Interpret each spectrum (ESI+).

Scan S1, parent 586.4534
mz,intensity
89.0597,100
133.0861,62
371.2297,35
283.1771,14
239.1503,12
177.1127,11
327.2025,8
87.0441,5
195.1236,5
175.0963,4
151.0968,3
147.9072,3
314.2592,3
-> C29H64NO10+; most likely C29H60O10 as [M+NH4]+. No structure assigned. Estimated probability 0.84. Observed at 555 s.
Fragment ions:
- m/z 327.2025 C14H31O8+
- m/z 283.1771 C15H25NO4+•
- m/z 177.1127 C8H17O4+
- m/z 175.0963 C8H15O4+
- m/z 133.0861 C6H13O3+
- m/z 89.0597 C4H9O2+
- m/z 87.0441 C4H7O2+

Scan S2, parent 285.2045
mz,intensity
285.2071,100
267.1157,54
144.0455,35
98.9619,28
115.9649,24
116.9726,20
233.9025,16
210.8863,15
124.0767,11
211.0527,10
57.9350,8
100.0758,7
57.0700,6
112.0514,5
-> Fragments with one fitting formula: 57.0700 C4H9+. Observed at 554 s.

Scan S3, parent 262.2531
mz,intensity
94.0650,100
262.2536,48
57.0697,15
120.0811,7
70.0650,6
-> C18H32N+; most likely C18H31N as [M+H]+. No structure assigned. Estimated probability 0.71. Observed at 544 s.
Candidates, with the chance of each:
- 1-dodecyl-4-methylpyridin-1-ium, CCCCCCCCCCCC[n+]1ccc(C)cc1 as [M]+: 6%
- 4-dodecylaniline, CCCCCCCCCCCCc1ccc(N)cc1 as [M+H]+: 5%
- 1-dodecyl-2-methylpyridin-1-ium, CCCCCCCCCCCC[n+]1ccccc1C as [M]+: 4%
- 1-dodecyl-3-methylpyridin-1-ium, CCCCCCCCCCCC[n+]1cccc(C)c1 as [M]+: 3%
- not listed: 82%
Fragment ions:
- m/z 262.2536 C18H32N+ (precursor)
- m/z 120.0811 C8H10N+
- m/z 94.0650 C6H8N+
- m/z 70.0650 C4H8N+
- m/z 57.0697 C4H9+

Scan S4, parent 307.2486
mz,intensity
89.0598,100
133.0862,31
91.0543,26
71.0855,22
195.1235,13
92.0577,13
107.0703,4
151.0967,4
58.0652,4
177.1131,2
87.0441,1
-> [M+H]+ of C16H34O5; best candidate, uncertain: CCCCCCCCOCCOCCOCCOCCO. Class: Organooxygen compounds. Estimated probability 0.69. Observed at 556 s.
Candidates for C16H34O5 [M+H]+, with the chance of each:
- CCCCCCCCOCCOCCOCCOCCO: 69%
- not listed: 31%
Fragment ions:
- m/z 195.1235 C8H19O5+
- m/z 133.0862 C6H13O3+
- m/z 91.0543 C7H7+
- m/z 89.0598 C4H9O2+
- m/z 71.0855 C5H11+

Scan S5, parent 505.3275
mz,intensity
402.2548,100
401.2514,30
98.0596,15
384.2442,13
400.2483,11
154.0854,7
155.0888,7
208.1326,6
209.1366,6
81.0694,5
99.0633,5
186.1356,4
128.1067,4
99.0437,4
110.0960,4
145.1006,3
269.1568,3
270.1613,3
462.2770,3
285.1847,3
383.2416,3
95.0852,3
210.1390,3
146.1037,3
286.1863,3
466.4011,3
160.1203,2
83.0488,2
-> Ion formula C28H45N2O6+; adduct and structure open. This scan alone may not settle the call. Observed at 544 s.

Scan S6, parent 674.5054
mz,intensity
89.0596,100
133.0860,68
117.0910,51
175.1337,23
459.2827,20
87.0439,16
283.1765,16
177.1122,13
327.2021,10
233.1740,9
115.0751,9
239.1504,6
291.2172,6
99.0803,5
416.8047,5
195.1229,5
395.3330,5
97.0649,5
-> Best ion formula, uncertain: C33H72NO12+. Estimated probability 0.62. Observed at 557 s.
Candidates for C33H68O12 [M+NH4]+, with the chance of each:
- CCCCCCCCCCCOCCOCCOCCOCCOCCOCCOCCOCCOCCOCCOCCO: 21%
- not listed: 79%
Fragment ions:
- m/z 327.2021 C14H31O8+
- m/z 291.2172 C15H31O5+
- m/z 283.1765 C15H25NO4+•
- m/z 233.1740 C12H25O4+
- m/z 195.1229 C8H19O5+
- m/z 177.1122 C8H17O4+
- m/z 175.1337 C9H19O3+
- m/z 133.0860 C6H13O3+
- m/z 117.0910 C6H13O2+
- m/z 115.0751 C6H11O2+
- m/z 99.0803 C6H11O+
- m/z 97.0649 C6H9O+
- m/z 89.0596 C4H9O2+
- m/z 87.0439 C4H7O2+

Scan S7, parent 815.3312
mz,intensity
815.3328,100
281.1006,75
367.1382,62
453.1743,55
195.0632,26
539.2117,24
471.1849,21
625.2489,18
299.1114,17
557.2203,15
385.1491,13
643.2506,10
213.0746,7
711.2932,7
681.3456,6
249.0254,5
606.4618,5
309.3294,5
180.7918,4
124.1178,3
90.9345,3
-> Likely CC(O)CC(=O)OC(C)CC(=O)OC(C)CC(=O)OC(C)CC(=O)OC(C)CC(=O)OC(C)CC(=O)OC(C)CC(=O)OC(C)CC(=O)OC(C)CC(=O)O (C36H56O19, [M+Na]+). Estimated probability 0.79. Observed at 545 s.
Candidates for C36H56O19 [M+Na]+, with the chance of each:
- CC(O)CC(=O)OC(C)CC(=O)OC(C)CC(=O)OC(C)CC(=O)OC(C)CC(=O)OC(C)CC(=O)OC(C)CC(=O)OC(C)CC(=O)OC(C)CC(=O)O: 79%
- not listed: 21%
Fragment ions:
- m/z 815.3328 C36H56NaO19+ (precursor)
- m/z 385.1491 C18H25O9+
- m/z 367.1382 C18H23O8+
- m/z 299.1114 C14H19O7+
- m/z 195.0632 C8H12NaO4+

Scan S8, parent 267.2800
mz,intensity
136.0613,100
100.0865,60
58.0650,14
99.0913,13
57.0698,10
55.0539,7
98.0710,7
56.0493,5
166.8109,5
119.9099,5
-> Best ion formula, uncertain: C17H35N2+. This ion alone may not settle the call. Some main peaks are unassigned, so the spectrum may be mixed. Observed at 551 s.

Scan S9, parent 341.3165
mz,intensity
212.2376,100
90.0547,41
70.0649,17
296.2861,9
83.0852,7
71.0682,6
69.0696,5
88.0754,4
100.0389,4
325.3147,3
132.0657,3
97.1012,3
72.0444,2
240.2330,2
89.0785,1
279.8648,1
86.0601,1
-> C20H41N2O2+; most likely C20H40N2O2 as [M+H]+. No structure assigned. Estimated probability 0.75. Observed at 541 s.
Fragment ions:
- m/z 212.2376 C14H30N+
- m/z 90.0547 C3H8NO2+
- m/z 88.0754 C4H10NO+
- m/z 83.0852 C6H11+
- m/z 70.0649 C4H8N+
- m/z 69.0696 C5H9+

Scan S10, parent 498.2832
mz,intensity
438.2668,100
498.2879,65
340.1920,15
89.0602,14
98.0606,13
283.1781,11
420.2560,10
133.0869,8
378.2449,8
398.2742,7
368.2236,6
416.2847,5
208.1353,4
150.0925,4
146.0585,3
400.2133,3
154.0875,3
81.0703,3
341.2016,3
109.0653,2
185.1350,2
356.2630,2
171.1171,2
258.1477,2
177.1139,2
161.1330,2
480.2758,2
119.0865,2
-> Fragments with one fitting formula: 98.0606 C5H8NO+, 89.0602 C4H9O2+. Observed at 545 s.

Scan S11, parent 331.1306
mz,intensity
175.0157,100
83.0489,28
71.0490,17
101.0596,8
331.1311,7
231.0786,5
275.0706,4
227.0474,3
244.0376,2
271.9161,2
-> Formula candidates: C15H24O6P+, score 0.55; C20H20NaO3+, score 0.17; C12H24N2NaO5S+, score 0.13. If right, neutral C15H23O6P, [M+H]+. Under C15H24O6P+: main product ions: 231.0786 C10H16O4P+, 175.0157 C6H8O4P+, 101.0596 C5H9O2+, 83.0489 C5H7O+, 71.0490 C4H7O+. Observed at 550 s.

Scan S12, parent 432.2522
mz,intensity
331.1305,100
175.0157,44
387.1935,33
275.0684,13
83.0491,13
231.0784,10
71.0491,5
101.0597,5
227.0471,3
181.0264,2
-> Neutral losses: C2H7N to 387.1935. Fragments with one fitting formula: 83.0491 C5H7O+. Formula candidates: C21H39NO6P+, score 0.42. Observed at 549 s.

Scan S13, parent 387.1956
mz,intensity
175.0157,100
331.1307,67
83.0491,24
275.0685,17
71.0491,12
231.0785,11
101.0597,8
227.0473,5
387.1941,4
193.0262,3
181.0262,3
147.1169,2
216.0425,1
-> Fragments with one fitting formula: 101.0597 C5H9O2+, 83.0491 C5H7O+, 71.0491 C4H7O+. Observed at 550 s.

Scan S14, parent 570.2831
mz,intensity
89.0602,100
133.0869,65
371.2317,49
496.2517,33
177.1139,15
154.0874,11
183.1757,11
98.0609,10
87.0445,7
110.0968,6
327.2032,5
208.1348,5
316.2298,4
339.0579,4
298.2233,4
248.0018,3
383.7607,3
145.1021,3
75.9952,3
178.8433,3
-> Fragments with one fitting formula: 110.0968 C7H12N+, 89.0602 C4H9O2+, 87.0445 C4H7O2+. Often a marker: 89.0602 (polyethylene glycol unit); isomers are possible. Observed at 539 s.

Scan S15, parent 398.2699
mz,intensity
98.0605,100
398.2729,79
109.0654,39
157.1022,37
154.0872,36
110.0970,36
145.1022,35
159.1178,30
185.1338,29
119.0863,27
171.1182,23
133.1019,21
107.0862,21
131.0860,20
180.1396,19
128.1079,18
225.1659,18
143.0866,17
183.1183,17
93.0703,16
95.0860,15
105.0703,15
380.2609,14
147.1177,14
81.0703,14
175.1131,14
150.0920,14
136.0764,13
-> Fragments with one fitting formula: 150.0920 C9H12NO+, 131.0860 C10H11+, 110.0970 C7H12N+, 109.0654 C7H9O+, 107.0862 C8H11+, 105.0703 C8H9+, 98.0605 C5H8NO+, 95.0860 C7H11+, 93.0703 C7H9+, 81.0703 C6H9+. Observed at 543 s.

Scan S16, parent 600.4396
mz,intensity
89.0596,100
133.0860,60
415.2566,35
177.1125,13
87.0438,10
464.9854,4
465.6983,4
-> Fragments with one fitting formula: 133.0860 C6H13O3+, 89.0596 C4H9O2+, 87.0438 C4H7O2+. Often a marker: 133.0860 (polyethylene glycol unit), 89.0596 (polyethylene glycol unit); isomers are possible. Observed at 550 s.

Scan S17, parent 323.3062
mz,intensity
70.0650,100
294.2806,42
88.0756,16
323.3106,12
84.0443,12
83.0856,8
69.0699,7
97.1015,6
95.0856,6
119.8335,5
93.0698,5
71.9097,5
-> Best ion formula, uncertain: C20H39N2O+. This ion alone may not settle the call. Estimated probability 0.69. Observed at 542 s.
Fragment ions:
- m/z 97.1015 C7H13+
- m/z 95.0856 C7H11+
- m/z 93.0698 C7H9+
- m/z 88.0756 C4H10NO+
- m/z 84.0443 C4H6NO+
- m/z 83.0856 C6H11+
- m/z 70.0650 C4H8N+
- m/z 69.0699 C5H9+

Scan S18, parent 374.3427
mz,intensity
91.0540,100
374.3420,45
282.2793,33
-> C25H44NO+; most likely C25H44NO as [M]+. No structure assigned. Class: Benzene and substituted derivatives. Estimated probability 0.84. Observed at 545 s.
Candidates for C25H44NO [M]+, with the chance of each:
- benzyl-hexadecanoyl-dimethylazanium, CCCCCCCCCCCCCCCC(=O)[N+](C)(C)Cc1ccccc1: 49%
- CC(=O)CCCCCCCCCCCCCC[N+](C)(C)Cc1ccccc1 (in silico): 4%
- not listed: 47%
Fragment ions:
- m/z 374.3420 C25H44NO+ (precursor)
- m/z 282.2793 C18H36NO+ (C7H8 lost)
- m/z 91.0540 C7H7+

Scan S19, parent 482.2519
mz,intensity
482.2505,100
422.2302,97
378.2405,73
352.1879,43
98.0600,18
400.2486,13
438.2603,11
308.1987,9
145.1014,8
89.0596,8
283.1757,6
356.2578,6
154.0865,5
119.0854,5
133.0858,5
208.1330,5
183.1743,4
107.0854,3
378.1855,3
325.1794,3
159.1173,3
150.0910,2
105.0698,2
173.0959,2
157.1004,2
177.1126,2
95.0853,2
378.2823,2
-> [M+Na]+ of C26H37NO6; best candidate, uncertain: Spliceostatin E, CC(=O)OC(C)C=CC(=O)NC1CC(C)C(CC=C(C)C=CC2CC(C)=CC(=O)O2)OC1C. Estimated probability 0.66. Observed at 545 s.
Candidates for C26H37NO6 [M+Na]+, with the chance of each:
- Spliceostatin E, CC(=O)OC(C)C=CC(=O)NC1CC(C)C(CC=C(C)C=CC2CC(C)=CC(=O)O2)OC1C: 66%
- not listed: 34%
Fragment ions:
- m/z 482.2505 C26H37NNaO6+ (precursor)
- m/z 438.2603 C25H37NNaO4+ (CO2 lost)
- m/z 422.2302 C24H33NNaO4+ (C2H4O2 lost)
- m/z 400.2486 C24H34NO4+ (C2H3NaO2 lost)
- m/z 378.2405 C23H33NNaO2+
- m/z 356.2578 C23H34NO2+
- m/z 352.1879 C20H27NNaO3+
- m/z 308.1987 C19H27NNaO+
- m/z 208.1330 C12H18NO2+
- m/z 183.1743 C12H23O+
- m/z 154.0865 C8H12NO2+
- m/z 145.1014 C11H13+
- m/z 119.0854 C9H11+
- m/z 98.0600 C5H8NO+

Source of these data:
Species: Burkholderia
Acquired on: Orbitrap ID-X
Extract: methanol pellet extraction
Method: Orbitrap ID-X LC-MS/MS
Medium: M9
Title: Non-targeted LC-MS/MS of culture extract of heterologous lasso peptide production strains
